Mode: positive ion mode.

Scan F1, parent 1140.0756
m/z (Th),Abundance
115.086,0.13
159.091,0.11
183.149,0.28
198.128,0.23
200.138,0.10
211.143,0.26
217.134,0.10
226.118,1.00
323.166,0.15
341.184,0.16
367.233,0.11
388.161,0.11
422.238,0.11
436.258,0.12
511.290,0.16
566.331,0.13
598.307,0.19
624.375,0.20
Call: Fragments with one fitting formula: 159.091 C10H11N2+, 115.086 C5H11N2O+. Formula: undetermined. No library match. Observed at 296 s.

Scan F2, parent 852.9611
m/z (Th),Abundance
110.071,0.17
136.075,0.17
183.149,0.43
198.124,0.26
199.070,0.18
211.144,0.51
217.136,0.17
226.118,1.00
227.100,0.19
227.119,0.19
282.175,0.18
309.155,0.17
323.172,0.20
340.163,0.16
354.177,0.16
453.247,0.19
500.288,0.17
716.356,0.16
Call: Fragments with one fitting formula: 110.071 C5H8N3+. Often a marker: 110.071 (histidine immonium); isomers are possible. Formula: undetermined. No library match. Observed at 297 s.

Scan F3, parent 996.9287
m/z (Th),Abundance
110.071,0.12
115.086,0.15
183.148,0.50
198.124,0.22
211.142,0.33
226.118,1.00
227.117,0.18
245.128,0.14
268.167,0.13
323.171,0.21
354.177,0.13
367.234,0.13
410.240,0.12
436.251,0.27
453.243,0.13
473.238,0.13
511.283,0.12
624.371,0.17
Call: Fragments with one fitting formula: 115.086 C5H11N2O+, 110.071 C5H8N3+. Formula: undetermined. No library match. Observed at 298 s.

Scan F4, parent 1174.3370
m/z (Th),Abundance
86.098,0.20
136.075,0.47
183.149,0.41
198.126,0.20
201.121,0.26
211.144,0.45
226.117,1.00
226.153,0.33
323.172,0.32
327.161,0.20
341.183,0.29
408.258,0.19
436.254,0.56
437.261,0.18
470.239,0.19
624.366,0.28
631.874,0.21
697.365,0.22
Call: Fragments with one fitting formula: 136.075 C8H10NO+. Often a marker: 136.075 (tyrosine immonium); isomers are possible. Formula: undetermined. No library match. Observed at 303 s.

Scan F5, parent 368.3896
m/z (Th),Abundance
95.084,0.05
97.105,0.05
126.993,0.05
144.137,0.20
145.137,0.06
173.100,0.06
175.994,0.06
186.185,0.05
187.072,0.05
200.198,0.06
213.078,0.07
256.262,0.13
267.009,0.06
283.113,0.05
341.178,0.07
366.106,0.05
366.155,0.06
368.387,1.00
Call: Best ion formula, uncertain: C24H50NO+. Observed at 587 s.

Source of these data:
Species: Homo sapiens
Acquired on: maXis
Sample: material: breast milk; clinical group: healthy; extract: methanol-water (4:1); method: positive ESI, C18 RP-UPLC, maXis Impact, 5 uL injection
Accession: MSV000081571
